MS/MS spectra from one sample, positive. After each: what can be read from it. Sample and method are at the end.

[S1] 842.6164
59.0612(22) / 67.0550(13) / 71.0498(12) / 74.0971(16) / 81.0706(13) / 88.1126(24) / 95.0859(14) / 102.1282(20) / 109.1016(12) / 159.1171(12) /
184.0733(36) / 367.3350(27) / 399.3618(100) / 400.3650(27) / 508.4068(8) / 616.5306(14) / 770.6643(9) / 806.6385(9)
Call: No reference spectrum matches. No formula scored well. By mass alone: 102.1282 C6H16N+, 95.0859 C7H11+, 88.1126 C5H14N+, 74.0971 C4H12N+, 59.0612 C2H7N2+. Observed at 691 s.

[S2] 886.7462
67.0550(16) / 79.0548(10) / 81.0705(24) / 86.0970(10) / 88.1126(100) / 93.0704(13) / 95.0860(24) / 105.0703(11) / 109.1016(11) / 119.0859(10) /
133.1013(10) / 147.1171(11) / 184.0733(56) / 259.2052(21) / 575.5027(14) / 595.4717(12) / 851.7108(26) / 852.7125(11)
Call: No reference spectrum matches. No formula scored well. Losses from the precursor: H2O + NH3 to 851.7108. By mass alone: 95.0860 C7H11+, 93.0704 C7H9+, 88.1126 C5H14N+, 81.0705 C6H9+, 67.0550 C5H7+. Observed at 691 s.

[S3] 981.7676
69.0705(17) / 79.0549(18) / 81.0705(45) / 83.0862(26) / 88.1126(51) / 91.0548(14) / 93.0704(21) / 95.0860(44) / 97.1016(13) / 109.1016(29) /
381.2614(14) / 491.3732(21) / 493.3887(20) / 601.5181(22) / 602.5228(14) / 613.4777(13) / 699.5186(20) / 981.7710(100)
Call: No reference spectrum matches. No formula scored well. By mass alone: 109.1016 C8H13+, 95.0860 C7H11+, 88.1126 C5H14N+, 83.0862 C6H11+, 81.0705 C6H9+. Observed at 691 s.

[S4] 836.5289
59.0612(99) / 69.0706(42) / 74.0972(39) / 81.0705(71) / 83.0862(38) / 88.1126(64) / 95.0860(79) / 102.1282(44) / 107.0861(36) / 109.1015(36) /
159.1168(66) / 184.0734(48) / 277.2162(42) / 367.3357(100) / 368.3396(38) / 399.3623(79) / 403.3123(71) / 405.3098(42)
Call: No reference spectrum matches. No formula scored well. By mass alone: 159.1168 C12H15+, 95.0860 C7H11+, 88.1126 C5H14N+, 81.0705 C6H9+, 59.0612 C2H7N2+. Observed at 692 s.

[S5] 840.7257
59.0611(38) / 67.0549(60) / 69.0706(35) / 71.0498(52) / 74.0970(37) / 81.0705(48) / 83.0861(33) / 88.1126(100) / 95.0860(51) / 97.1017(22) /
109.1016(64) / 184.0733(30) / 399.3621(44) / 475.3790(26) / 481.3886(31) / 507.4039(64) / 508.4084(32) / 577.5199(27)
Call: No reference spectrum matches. No formula scored well. By mass alone: 109.1016 C8H13+, 95.0860 C7H11+, 88.1126 C5H14N+, 71.0498 C4H7O+, 67.0549 C5H7+. Observed at 692 s.

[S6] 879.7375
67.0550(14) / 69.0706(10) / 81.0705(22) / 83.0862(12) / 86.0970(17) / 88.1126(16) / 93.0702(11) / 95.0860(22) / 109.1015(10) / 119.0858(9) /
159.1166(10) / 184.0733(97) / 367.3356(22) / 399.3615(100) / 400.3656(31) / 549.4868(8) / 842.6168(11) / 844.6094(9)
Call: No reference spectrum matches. No formula scored well. By mass alone: 95.0860 C7H11+, 88.1126 C5H14N+, 86.0970 C5H12N+, 81.0705 C6H9+, 67.0550 C5H7+. Observed at 692 s.

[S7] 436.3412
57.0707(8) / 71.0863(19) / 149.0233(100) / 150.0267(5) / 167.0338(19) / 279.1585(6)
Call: Assigned ions: 167.0338 C8H7O4+, 149.0233 C8H5O3+, 71.0863 C5H11+. Likely formula C26H42O4 ([M+NH4]+, ion C26H46NO4+). Observed at 692 s.
Chance of each structure for C26H42O4 [M+NH4]+: Dinonyl phthalate, CCCCCCCCCOC(=O)c1ccccc1C(=O)OCCCCCCCCC 11%; Octyl decyl phthalate, CCCCCCCCCCOC(=O)c1ccccc1C(=O)OCCCCCCCC 5%; 1-O-heptyl 2-O-undecyl benzene-1,2-dicarboxylate, CCCCCCCCCCCOC(=O)c1ccccc1C(=O)OCCCCCCC 4%; bis(2-ethylheptyl) benzene-1,2-dicarboxylate, CCCCCC(CC)COC(=O)c1ccccc1C(=O)OCC(CC)CCCCC 3%; something else 77%

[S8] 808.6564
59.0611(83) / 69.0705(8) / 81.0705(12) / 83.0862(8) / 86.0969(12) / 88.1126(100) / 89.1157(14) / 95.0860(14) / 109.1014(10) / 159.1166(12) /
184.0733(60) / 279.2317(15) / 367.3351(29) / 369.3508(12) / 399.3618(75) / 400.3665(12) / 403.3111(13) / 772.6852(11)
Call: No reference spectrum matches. No formula scored well. Losses from the precursor: HCl to 772.6852. By mass alone: 95.0860 C7H11+, 88.1126 C5H14N+, 86.0969 C5H12N+, 81.0705 C6H9+, 59.0611 C2H7N2+. Observed at 692 s.

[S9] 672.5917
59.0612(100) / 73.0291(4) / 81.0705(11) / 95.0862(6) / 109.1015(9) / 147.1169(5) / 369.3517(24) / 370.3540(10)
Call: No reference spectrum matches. No formula scored well. By mass alone: 109.1015 C8H13+, 95.0862 C7H11+, 81.0705 C6H9+, 59.0612 C2H7N2+. Observed at 692 s.

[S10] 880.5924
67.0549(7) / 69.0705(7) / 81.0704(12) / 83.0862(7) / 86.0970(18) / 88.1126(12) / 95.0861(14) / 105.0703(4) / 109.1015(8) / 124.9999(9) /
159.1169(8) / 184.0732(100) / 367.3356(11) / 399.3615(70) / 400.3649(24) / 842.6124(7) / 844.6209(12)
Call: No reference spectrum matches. No formula scored well. Losses from the precursor: HCl to 844.6209. By mass alone: 109.1015 C8H13+, 95.0861 C7H11+, 88.1126 C5H14N+, 86.0970 C5H12N+, 81.0704 C6H9+. Observed at 695 s.

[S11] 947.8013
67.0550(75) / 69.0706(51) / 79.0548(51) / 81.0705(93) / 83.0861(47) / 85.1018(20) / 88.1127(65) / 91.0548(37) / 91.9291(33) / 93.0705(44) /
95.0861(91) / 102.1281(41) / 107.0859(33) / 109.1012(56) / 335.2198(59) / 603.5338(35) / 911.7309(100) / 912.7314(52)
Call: Tentative composition C57H107N2O8+. This ion alone may not settle the call. Observed at 695 s.

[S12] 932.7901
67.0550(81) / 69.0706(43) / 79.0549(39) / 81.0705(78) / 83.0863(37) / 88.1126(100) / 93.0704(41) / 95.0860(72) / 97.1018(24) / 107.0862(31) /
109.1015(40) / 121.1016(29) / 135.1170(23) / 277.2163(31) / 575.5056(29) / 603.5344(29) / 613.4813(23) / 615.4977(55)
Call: Peaks explained: 615.4977 C39H67O5+, 95.0860 C7H11+, 93.0704 C7H9+, 81.0705 C6H9+, 69.0706 C5H9+, 67.0550 C5H7+. Tentative composition C57H106NO8+. Observed at 696 s.

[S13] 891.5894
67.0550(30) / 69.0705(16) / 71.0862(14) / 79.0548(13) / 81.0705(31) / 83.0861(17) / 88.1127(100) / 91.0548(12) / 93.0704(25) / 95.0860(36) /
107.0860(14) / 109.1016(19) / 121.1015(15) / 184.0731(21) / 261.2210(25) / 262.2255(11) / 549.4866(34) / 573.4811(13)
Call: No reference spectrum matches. No formula scored well. By mass alone: 95.0860 C7H11+, 93.0704 C7H9+, 88.1127 C5H14N+, 81.0705 C6H9+, 67.0550 C5H7+. Observed at 696 s.

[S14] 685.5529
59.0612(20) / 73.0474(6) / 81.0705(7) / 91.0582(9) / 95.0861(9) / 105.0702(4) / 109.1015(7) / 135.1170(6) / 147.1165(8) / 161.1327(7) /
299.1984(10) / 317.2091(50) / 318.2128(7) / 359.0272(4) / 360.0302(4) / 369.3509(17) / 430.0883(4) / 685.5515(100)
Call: Likely formula C45H74O3 ([M+Na]+, ion C45H74NaO3+). Class: Steroids and steroid derivatives. This ion alone may not settle the call. Observed at 696 s.

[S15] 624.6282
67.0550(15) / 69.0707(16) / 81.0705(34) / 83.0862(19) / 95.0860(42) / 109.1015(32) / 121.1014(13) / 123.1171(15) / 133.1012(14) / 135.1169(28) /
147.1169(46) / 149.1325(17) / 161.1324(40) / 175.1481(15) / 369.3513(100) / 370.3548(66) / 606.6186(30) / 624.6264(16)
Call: Composition C40H82NO3+; not identified further. A better scan would help confirm this. Observed at 697 s.

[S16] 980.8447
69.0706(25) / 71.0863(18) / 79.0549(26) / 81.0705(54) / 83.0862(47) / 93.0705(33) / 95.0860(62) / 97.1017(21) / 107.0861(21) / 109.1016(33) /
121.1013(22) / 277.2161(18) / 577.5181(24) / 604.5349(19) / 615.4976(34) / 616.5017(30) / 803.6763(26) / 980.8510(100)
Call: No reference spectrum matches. No formula scored well. By mass alone: 109.1016 C8H13+, 95.0860 C7H11+, 93.0705 C7H9+, 83.0862 C6H11+, 81.0705 C6H9+. Observed at 697 s.

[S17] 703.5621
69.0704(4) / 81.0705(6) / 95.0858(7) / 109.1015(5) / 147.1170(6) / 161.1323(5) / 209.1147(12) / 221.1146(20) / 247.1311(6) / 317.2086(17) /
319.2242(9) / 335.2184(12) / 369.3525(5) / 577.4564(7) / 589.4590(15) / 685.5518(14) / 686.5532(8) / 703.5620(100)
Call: Probably CE 18:2;O2, C45H76O4, as [M+Na]+. A better scan would help confirm this. Observed at 697 s.

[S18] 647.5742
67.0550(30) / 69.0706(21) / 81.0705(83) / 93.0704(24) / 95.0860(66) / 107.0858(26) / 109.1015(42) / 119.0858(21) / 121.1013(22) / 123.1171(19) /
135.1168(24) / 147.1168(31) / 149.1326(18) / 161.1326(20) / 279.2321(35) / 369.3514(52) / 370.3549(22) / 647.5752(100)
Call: Fragment formulas: 95.0860 C7H11+, 81.0705 C6H9+. Tentatively the lipid CE 18:3 (C45H74O2, [M+H]+). Observed at 698 s.

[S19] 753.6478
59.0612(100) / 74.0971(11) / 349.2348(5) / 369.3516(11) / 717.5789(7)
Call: Tentative composition C48H85N2O4+. This ion alone may not settle the call. Observed at 698 s.

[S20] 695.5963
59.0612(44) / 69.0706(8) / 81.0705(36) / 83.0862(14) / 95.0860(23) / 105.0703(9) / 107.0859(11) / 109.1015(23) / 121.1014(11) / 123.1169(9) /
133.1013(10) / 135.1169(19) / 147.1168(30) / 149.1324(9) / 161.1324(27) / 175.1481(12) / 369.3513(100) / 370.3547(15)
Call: Tentative composition C46H79O4+. Observed at 698 s.

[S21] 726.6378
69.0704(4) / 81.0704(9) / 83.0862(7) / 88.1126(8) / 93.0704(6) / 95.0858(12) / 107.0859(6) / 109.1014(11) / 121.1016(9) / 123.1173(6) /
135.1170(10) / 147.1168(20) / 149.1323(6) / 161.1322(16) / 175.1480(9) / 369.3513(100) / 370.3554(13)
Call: Fragments: 369.3513 C27H45+, 161.1322 C12H17+, 147.1168 C11H15+. Likely formula C47H80O4 ([M+NH4]+, ion C47H84NO4+). Observed at 699 s.

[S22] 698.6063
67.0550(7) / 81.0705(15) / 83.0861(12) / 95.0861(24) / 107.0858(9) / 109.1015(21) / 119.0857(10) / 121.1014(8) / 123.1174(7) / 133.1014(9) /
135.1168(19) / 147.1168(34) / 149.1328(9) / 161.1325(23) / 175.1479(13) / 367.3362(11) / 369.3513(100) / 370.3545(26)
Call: Peaks explained: 369.3513 C27H45+, 161.1325 C12H17+, 147.1168 C11H15+, 95.0861 C7H11+. Probably CE 18:2;O2, C45H76O4, as [M+NH4]+. Observed at 699 s.

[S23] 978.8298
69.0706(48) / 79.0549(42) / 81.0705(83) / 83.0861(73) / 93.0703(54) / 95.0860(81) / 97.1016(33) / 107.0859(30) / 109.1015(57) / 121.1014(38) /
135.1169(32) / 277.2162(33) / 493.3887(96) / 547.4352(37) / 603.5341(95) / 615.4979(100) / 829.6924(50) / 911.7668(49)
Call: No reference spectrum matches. No formula scored well. By mass alone: 109.1015 C8H13+, 95.0860 C7H11+, 93.0703 C7H9+, 83.0861 C6H11+, 81.0705 C6H9+. Observed at 699 s.

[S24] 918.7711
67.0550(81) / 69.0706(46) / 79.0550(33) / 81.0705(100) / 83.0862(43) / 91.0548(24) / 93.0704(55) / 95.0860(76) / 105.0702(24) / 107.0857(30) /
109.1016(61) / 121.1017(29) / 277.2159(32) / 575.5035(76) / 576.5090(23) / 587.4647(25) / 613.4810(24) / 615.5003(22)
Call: Tentative composition C56H104NO8+. Observed at 699 s.

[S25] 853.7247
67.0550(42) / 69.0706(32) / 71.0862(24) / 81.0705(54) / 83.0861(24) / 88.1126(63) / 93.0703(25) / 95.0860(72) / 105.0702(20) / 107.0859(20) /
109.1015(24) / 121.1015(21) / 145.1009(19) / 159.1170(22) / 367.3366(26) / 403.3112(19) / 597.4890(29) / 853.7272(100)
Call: Tentative composition C53H98NaO6+. A better scan would help confirm this. Observed at 699 s.

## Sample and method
Organism or sample type: Homo sapiens
Preparation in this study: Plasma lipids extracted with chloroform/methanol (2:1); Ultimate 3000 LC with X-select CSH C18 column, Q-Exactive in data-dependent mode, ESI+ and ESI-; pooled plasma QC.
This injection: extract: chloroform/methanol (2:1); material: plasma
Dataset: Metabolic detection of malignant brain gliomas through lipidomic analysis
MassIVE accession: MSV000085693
